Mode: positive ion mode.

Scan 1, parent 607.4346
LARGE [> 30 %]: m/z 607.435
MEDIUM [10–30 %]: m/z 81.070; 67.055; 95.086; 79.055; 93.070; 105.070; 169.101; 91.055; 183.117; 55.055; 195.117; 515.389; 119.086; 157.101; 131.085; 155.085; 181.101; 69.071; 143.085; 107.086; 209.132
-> Fragments with one fitting formula: 169.101 C13H13+, 157.101 C12H13+, 155.085 C12H11+, 143.085 C11H11+, 131.085 C10H11+, 119.086 C9H11+, 107.086 C8H11+, 105.070 C8H9+, 95.086 C7H11+, 93.070 C7H9+, 91.055 C7H7+, 81.070 C6H9+, 79.055 C6H7+. Energy setting: 27.5.

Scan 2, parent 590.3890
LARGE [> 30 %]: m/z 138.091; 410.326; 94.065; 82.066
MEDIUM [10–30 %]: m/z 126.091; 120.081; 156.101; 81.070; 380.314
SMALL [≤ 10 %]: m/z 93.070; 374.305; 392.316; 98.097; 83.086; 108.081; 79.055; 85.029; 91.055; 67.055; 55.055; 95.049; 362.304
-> Neutral losses: C6H12O6 to 410.326. Formula candidates: C30H56NO10+ (90% of fragment height). Assuming C30H56NO10+: assigned ions: 410.326 C24H44NO4+, 392.316 C24H42NO3+, 380.314 C23H42NO3+, 156.101 C8H14NO2+, 95.049 C6H7O+, 93.070 C7H9+, 91.055 C7H7+, 85.029 C4H5O2+, 83.086 C6H11+, 81.070 C6H9+, 79.055 C6H7+, 67.055 C5H7+, 55.055 C4H7+. Energy setting: 27.5.

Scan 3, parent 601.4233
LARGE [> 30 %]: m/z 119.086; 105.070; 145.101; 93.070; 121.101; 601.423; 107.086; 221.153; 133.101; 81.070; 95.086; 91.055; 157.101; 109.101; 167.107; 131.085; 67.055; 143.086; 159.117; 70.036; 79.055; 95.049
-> Formula candidates: C40H57O4+ (92% of fragment height). The first would be C40H56O4 as [M+H]+. Assuming C40H57O4+: main product ions: 221.153 C14H21O2+, 167.107 C10H15O2+, 159.117 C12H15+, 157.101 C12H13+, 145.101 C11H13+, 143.086 C11H11+, 133.101 C10H13+, 131.085 C10H11+, 121.101 C9H13+, 119.086 C9H11+, 109.101 C8H13+, 107.086 C8H11+, 105.070 C8H9+, 95.086 C7H11+, 95.049 C6H7O+, 93.070 C7H9+, 91.055 C7H7+, 81.070 C6H9+, 79.055 C6H7+, 67.055 C5H7+. Energy setting: 27.5.

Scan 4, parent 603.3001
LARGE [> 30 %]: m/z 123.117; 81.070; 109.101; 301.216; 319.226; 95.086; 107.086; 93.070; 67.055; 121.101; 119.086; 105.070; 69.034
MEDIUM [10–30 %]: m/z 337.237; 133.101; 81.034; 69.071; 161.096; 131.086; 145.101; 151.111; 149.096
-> Formula candidates: C29H47O13+ (83% of fragment height). The first would be C29H46O13 as [M+H]+. Assuming C29H47O13+: peaks explained: 337.237 C20H33O4+, 319.226 C20H31O3+, 301.216 C20H29O2+, 161.096 C11H13O+, 151.111 C10H15O+, 149.096 C10H13O+, 145.101 C11H13+, 133.101 C10H13+, 131.086 C10H11+, 123.117 C9H15+, 121.101 C9H13+, 119.086 C9H11+, 109.101 C8H13+, 107.086 C8H11+, 105.070 C8H9+, 95.086 C7H11+, 93.070 C7H9+, 81.070 C6H9+, 81.034 C5H5O+, 69.071 C5H9+, 69.034 C4H5O+, 67.055 C5H7+. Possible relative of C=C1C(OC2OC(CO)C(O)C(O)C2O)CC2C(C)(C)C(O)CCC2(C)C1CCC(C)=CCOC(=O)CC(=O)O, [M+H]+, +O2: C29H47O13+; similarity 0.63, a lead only. Energy setting: 27.5.

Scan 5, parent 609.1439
LARGE [> 30 %]: m/z 303.049 [C15H11O7+]
MEDIUM [10–30 %]: m/z 127.039 [C6H7O3+]; 85.029 [C4H5O2+]
SMALL [≤ 10 %]: m/z 103.039 [C4H7O3+]; 97.029 [C5H5O2+]; 99.044 [C5H7O2+]; 145.049 [C6H9O4+]; 109.029 [C6H5O2+]; 81.034 [C5H5O+]; 69.034 [C4H5O+]; 304.053; 229.049; 137.023; 345.060; 153.018; 257.044; 187.060
-> [M+H]+ of C27H28O16; a weak lead is CC(O)(CC(=O)O)CC(=O)OCC1OC(Oc2c(-c3ccc(O)c(O)c3)oc3cc(O)cc(O)c3c2=O)C(O)C(O)C1O or something close to it. (p = 0.52). Energy setting: 27.5.
Structure candidates for C27H28O16 [M+H]+, most likely first: CC(O)(CC(=O)O)CC(=O)OCC1OC(Oc2c(-c3ccc(O)c(O)c3)oc3cc(O)cc(O)c3c2=O)C(O)C(O)C1O: 0.34; other: 0.66

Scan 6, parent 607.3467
LARGE [> 30 %]: m/z 81.070 [C6H9+]; 607.347 [precursor]; 81.034 [C5H5O+]; 67.055 [C5H7+]; 93.070 [C7H9+]; 79.055 [C6H7+]; 91.055 [C7H7+]; 107.086 [C8H11+]; 95.086 [C7H11+]
MEDIUM [10–30 %]: m/z 149.132 [C11H17+]; 69.071 [C5H9+]; 55.055 [C4H7+]; 69.034 [C4H5O+]; 195.138 [C12H19O2+]; 105.070 [C8H9+]; 131.086 [C10H11+]; 109.029 [C6H5O2+]; 83.050 [C5H7O+]; 121.101 [C9H13+]; 159.117 [C12H15+]; 117.070 [C9H9+]; 83.086 [C6H11+]
-> Tentative composition C33H51O10+. (p = 0.78). Energy setting: 27.5.

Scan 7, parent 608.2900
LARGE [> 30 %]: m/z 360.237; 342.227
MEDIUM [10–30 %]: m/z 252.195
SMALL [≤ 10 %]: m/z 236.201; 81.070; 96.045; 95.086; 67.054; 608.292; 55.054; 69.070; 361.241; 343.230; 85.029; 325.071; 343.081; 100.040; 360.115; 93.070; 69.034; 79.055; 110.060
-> Formula candidates: C27H46NO14+ (88% of fragment height). The first would be C27H42O14 as [M+NH4]+. Assuming C27H46NO14+: peaks explained: 360.237 C18H34NO6+, 342.227 C18H32NO5+, 252.195 C15H26NO2+, 236.201 C15H26NO+, 95.086 C7H11+, 81.070 C6H9+, 67.054 C5H7+. Energy setting: 27.5.

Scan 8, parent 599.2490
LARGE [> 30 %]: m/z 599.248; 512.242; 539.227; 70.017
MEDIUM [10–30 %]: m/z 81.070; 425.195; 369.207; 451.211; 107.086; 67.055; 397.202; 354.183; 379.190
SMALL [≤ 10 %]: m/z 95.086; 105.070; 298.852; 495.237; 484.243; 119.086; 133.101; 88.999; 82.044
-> Neutral losses: C2H4O2 to 539.227. Fragments with one fitting formula: 133.101 C10H13+, 119.086 C9H11+, 107.086 C8H11+, 105.070 C8H9+, 95.086 C7H11+, 81.070 C6H9+, 67.055 C5H7+. Energy setting: 27.5.

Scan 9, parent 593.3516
LARGE [> 30 %]: m/z 81.070 [C6H9+]; 95.086 [C7H11+]; 109.101 [C8H13+]; 85.029 [C4H5O2+]; 123.117 [C9H15+]; 107.086 [C8H11+]; 67.055 [C5H7+]; 291.268 [C20H35O+]; 69.071 [C5H9+]; 93.070 [C7H9+]
MEDIUM [10–30 %]: m/z 271.205 [C19H27O+]; 137.132 [C10H17+]; 121.101 [C9H13+]; 253.194 [C19H25+]; 149.132 [C11H17+]; 127.039 [C6H7O3+]; 69.034 [C4H5O+]; 135.117 [C10H15+]; 71.050 [C4H7O+]; 97.029 [C5H5O2+]; 157.101 [C12H13+]; 79.055 [C6H7+]
-> C29H53O12+; most likely C29H52O12 as [M+H]+. No structure assigned. (p = 0.77). Energy setting: 27.5.

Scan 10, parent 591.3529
LARGE [> 30 %]: m/z 573.342 [C33H49O8+ (loss of H2O)]; 165.091 [C10H13O2+]; 179.106 [C11H15O2+]; 123.044 [C7H7O2+]; 109.029 [C6H5O2+]; 213.164 [C16H21+]; 81.070 [C6H9+]; 85.029 [C4H5O2+]
MEDIUM [10–30 %]: m/z 157.101 [C12H13+]; 67.055 [C5H7+]; 393.278 [C27H37O2+]; 95.086 [C7H11+]; 109.101 [C8H13+]; 69.034 [C4H5O+]; 95.050 [C6H7O+]; 211.148 [C16H19+]; 85.065 [C5H9O+]; 141.091 [C8H13O2+]; 93.070 [C7H9+]; 145.101 [C11H13+]; 131.086 [C10H11+]; 105.070 [C8H9+]
-> C33H51O9+; most likely C33H50O9 as [M+H]+. No structure assigned. (p = 0.84). Energy setting: 27.5.

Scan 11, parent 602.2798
LARGE [> 30 %]: m/z 167.070 [C9H11O3+]
MEDIUM [10–30 %]: m/z 405.190 [C22H29O7+]; 193.086 [C11H13O3+]; 355.153; 163.075 [C10H11O2+]; 387.180
SMALL [≤ 10 %]: m/z 107.049 [C7H7O+]; 131.049 [C9H7O+]; 161.060 [C10H9O2+]; 123.044 [C7H7O2+]; 133.065 [C9H9O+]; 181.085 [C10H13O3+]; 103.055 [C8H7+]; 105.070 [C8H9+]; 233.117; 151.075; 179.070; 177.091; 237.112; 137.059; 79.055; 124.052
-> [M+NH4]+ of C28H40O13; a weak lead is COc1cc(CC(CO)C(COC2OC(CO)C(O)C(O)C2O)Cc2cc(OC)c(O)c(OC)c2)cc(OC)c1O or something close to it. Class: Lignan glycosides. (p = 0.51). Energy setting: 27.5.
Structure candidates for C28H40O13 [M+NH4]+, most likely first: COc1cc(CC(CO)C(COC2OC(CO)C(O)C(O)C2O)Cc2cc(OC)c(O)c(OC)c2)cc(OC)c1O: 0.23; COCC(Cc1cc(OC)c(O)c(OC)c1)C(COC1OC(CO)C(O)C(O)C1O)Cc1cc(O)c(O)c(OC)c1: 0.04; COc1cc(CC(CO)C(CO)Cc2cc(OC)c(OC3OC(CO)C(O)C(O)C3O)c(OC)c2)cc(OC)c1O: 0.03; other: 0.70

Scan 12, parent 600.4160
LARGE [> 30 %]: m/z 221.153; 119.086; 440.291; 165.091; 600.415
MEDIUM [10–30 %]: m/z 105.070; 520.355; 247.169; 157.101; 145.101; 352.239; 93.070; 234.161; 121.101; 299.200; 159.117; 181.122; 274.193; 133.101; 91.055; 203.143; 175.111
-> Fragments with one fitting formula: 159.117 C12H15+, 157.101 C12H13+, 145.101 C11H13+, 133.101 C10H13+, 121.101 C9H13+, 119.086 C9H11+, 105.070 C8H9+, 93.070 C7H9+, 91.055 C7H7+. Formula candidates: C36H59NO4P+ (100% of fragment height). Energy setting: 27.5.

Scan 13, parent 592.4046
LARGE [> 30 %]: m/z 140.107 [C8H14NO+]; 412.341 [C24H46NO4+]; 122.096 [C8H12N+]
MEDIUM [10–30 %]: m/z 128.107 [C7H14NO+]; 123.080 [C8H11O+]; 93.070 [C7H9+]; 394.331 [C24H44NO3+]; 95.086 [C7H11+]; 79.055 [C6H7+]; 81.070 [C6H9+]; 94.065 [C6H8N+]; 67.055 [C5H7+]; 111.081 [C7H11O+]; 110.097 [C7H12N+]; 105.070 [C8H9+]; 141.091 [C8H13O2+]
SMALL [≤ 10 %]: m/z 69.897; 382.331 [C23H44NO3+]; 272.257 [C16H34NO2+]; 158.117 [C8H16NO2+]; 97.065 [C6H9O+]; 91.055 [C7H7+]
-> Likely the lipid HexCer 24:1;O4 (C30H57NO10, [M+H]+). (p = 0.75). Energy setting: 27.5.

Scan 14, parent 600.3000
LARGE [> 30 %]: m/z 287.200 [C19H27O2+]; 153.091 [C9H13O2+]; 119.086 [C9H11+]; 107.086 [C8H11+]
MEDIUM [10–30 %]: m/z 299.200 [C20H27O2+]; 93.070 [C7H9+]; 105.070 [C8H9+]; 95.086 [C7H11+]; 205.122 [C13H17O2+]; 81.070 [C6H9+]; 139.075 [C8H11O2+]; 105.019 [C3H5O4+]; 127.039 [C6H7O3+]; 109.101 [C8H13+]; 67.055 [C5H7+]; 121.101 [C9H13+]; 135.117 [C10H15+]; 79.055 [C6H7+]; 85.029 [C4H5O2+]; 91.055 [C7H7+]; 317.211 [C20H29O3+]; 133.101 [C10H13+]
-> Tentative composition C29H46NO12+. (p = 0.59). Energy setting: 27.5.

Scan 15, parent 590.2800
LARGE [> 30 %]: m/z 244.154 [C12H22NO4+]; 226.143 [C12H20NO3+]
MEDIUM [10–30 %]: m/z 116.107 [C6H14NO+]; 342.227 [C18H32NO5+]; 86.061 [C4H8NO+]; 492.207 [C21H34NO12+ (loss of C6H10O)]
SMALL [≤ 10 %]: m/z 142.086 [C7H12NO2+]; 98.097 [C6H12N+]; 208.133 [C12H18NO2+]; 127.039 [C6H7O3+]; 85.029 [C4H5O2+]; 182.154 [C11H20NO+]; 164.107 [C10H14NO+]; 111.044 [C6H7O2+]; 214.180 [C12H24NO2+]; 69.034 [C4H5O+]; 81.034 [C5H5O+]; 143.106 [C8H15O2+]; 81.070 [C6H9+]; 96.081 [C6H10N+]; 190.123 [C12H16NO+]; 83.050
-> Tentative composition C27H44NO13+. (p = 0.81). Energy setting: 27.5.

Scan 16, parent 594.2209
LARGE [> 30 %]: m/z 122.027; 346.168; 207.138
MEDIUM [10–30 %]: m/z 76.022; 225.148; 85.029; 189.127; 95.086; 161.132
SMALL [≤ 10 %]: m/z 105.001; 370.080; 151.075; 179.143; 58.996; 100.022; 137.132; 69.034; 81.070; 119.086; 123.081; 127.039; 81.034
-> Fragments with one fitting formula: 161.132 C12H17+, 137.132 C10H17+, 127.039 C6H7O3+, 123.081 C8H11O+, 119.086 C9H11+, 95.086 C7H11+, 85.029 C4H5O2+, 81.070 C6H9+, 81.034 C5H5O+, 69.034 C4H5O+. Formula candidates: C25H40NO13S+ (96% of fragment height). Energy setting: 27.5.

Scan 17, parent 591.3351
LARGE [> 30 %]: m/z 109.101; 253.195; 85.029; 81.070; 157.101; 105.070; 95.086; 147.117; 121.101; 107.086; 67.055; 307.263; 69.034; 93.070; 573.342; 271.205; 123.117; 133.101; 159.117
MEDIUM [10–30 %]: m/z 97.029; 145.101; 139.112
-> Fragments with one fitting formula: 159.117 C12H15+, 157.101 C12H13+, 147.117 C11H15+, 145.101 C11H13+, 139.112 C9H15O+, 133.101 C10H13+, 123.117 C9H15+, 121.101 C9H13+, 109.101 C8H13+, 107.086 C8H11+, 105.070 C8H9+, 97.029 C5H5O2+, 95.086 C7H11+, 93.070 C7H9+, 85.029 C4H5O2+, 81.070 C6H9+. Formula candidates: C29H51O12+ (86% of fragment height). Energy setting: 27.5.

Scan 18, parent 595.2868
LARGE [> 30 %]: m/z 335.257 [C21H35O3+]; 67.055 [C5H7+]; 98.984 [H4O4P+]; 81.070 [C6H9+]
MEDIUM [10–30 %]: m/z 95.086 [C7H11+]; 93.070 [C7H9+]; 79.055 [C6H7+]; 81.034 [C5H5O+]; 261.037 [C6H14O9P+]
SMALL [≤ 10 %]: m/z 107.086 [C8H11+]; 57.034 [C3H5O+]; 109.029 [C6H5O2+]; 91.055 [C7H7+]; 109.101 [C8H13+]; 69.071 [C5H9+]; 105.070 [C8H9+]; 55.055 [C4H7+]; 135.117 [C10H15+]; 121.101 [C9H13+]; 119.085 [C9H11+]; 127.039 [C6H7O3+]; 133.101 [C10H13+]
-> Tentatively the lipid LPI 18:3 (C27H47O12P, [M+H]+). (p = 0.64). Energy setting: 27.5.

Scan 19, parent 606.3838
LARGE [> 30 %]: m/z 154.086 [C8H12NO2+]; 426.321 [C24H44NO5+]; 142.086 [C7H12NO2+]; 81.070 [C6H9+]
MEDIUM [10–30 %]: m/z 94.066 [C6H8N+]; 82.066 [C5H8N+]; 108.081 [C7H10N+]; 136.076 [C8H10NO+]; 124.076 [C7H10NO+]; 408.311 [C24H42NO4+]; 67.055 [C5H7+]; 93.070 [C7H9+]; 91.055 [C7H7+]; 79.055 [C6H7+]; 396.310 [C23H42NO4+]; 172.096 [C8H14NO3+]
SMALL [≤ 10 %]: m/z 81.034 [C5H5O+]; 107.086 [C8H11+]; 55.055 [C4H7+]; 95.049 [C6H7O+]; 95.086 [C7H11+]; 80.050 [C5H6N+]
-> Tentatively the lipid HexCer 24:2;O5 (C30H55NO11, [M+H]+). (p = 0.51). Energy setting: 27.5.

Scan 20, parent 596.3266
LARGE [> 30 %]: m/z 596.327 [precursor]; 348.274 [C18H38NO5+]; 330.263 [C18H36NO4+]; 312.253 [C18H34NO3+]; 288.058
MEDIUM [10–30 %]: m/z 60.045 [C2H6NO+]; 287.054 [C15H11O6+]; 85.029 [C4H5O2+]; 552.338 [C26H50NO11+ (loss of CO2)]; 69.034 [C4H5O+]; 294.242 [C18H32NO2+]; 127.039 [C6H7O3+]; 81.034 [C5H5O+]; 109.029 [C6H5O2+]; 81.070 [C6H9+]
SMALL [≤ 10 %]: m/z 67.055 [C5H7+]; 80.050 [C5H6N+]; 95.086 [C7H11+]; 97.029 [C5H5O2+]; 132.065 [C5H10NO3+]; 94.065 [C6H8N+]; 276.232 [C18H30NO+]
-> Tentative composition C27H50NO13+. (p = 0.87). Energy setting: 27.5.

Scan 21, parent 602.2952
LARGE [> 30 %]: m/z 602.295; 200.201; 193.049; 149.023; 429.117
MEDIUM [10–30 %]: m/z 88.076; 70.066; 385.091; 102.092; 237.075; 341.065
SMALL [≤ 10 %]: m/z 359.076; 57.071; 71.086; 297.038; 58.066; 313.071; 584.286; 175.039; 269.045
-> Formula candidates: C32H44NO10+ (94% of fragment height). Assuming C32H44NO10+: fragment formulas: 429.117 C22H21O9+, 385.091 C20H17O8+, 359.076 C18H15O8+, 341.065 C18H13O7+, 297.038 C16H9O6+, 237.075 C12H13O5+, 200.201 C12H26NO+, 193.049 C10H9O4+, 149.023 C8H5O3+, 102.092 C5H12NO+, 88.076 C4H10NO+, 71.086 C5H11+, 70.066 C4H8N+, 58.066 C3H8N+, 57.071 C4H9+. Energy setting: 27.5.

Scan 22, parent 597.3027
LARGE [> 30 %]: m/z 337.273 [C21H37O3+]; 81.070 [C6H9+]; 67.055 [C5H7+]
MEDIUM [10–30 %]: m/z 98.985 [H4O4P+]; 95.086 [C7H11+]; 55.055 [C4H7+]; 69.071 [C5H9+]; 109.101 [C8H13+]; 93.070 [C7H9+]; 79.055 [C6H7+]; 109.028 [C6H5O2+]; 105.070 [C8H9+]; 91.055 [C7H7+]
SMALL [≤ 10 %]: m/z 57.034 [C3H5O+]; 81.034 [C5H5O+]; 261.038 [C13H9O6+]; 107.086 [C8H11+]; 119.086 [C9H11+]; 83.086 [C6H11+]; 121.101 [C9H13+]; 131.086 [C10H11+]; 133.101 [C10H13+]
-> Tentatively the lipid LPI 18:2 (C27H49O12P, [M+H]+). (p = 0.59). Energy setting: 27.5.

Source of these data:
Source given for the study: Dioscorea bulbifera
Mass spectrometer: Q Exactive
Study: Reference metabolome of Dioscorea bulbifera, several tissues, redundant spectra removed
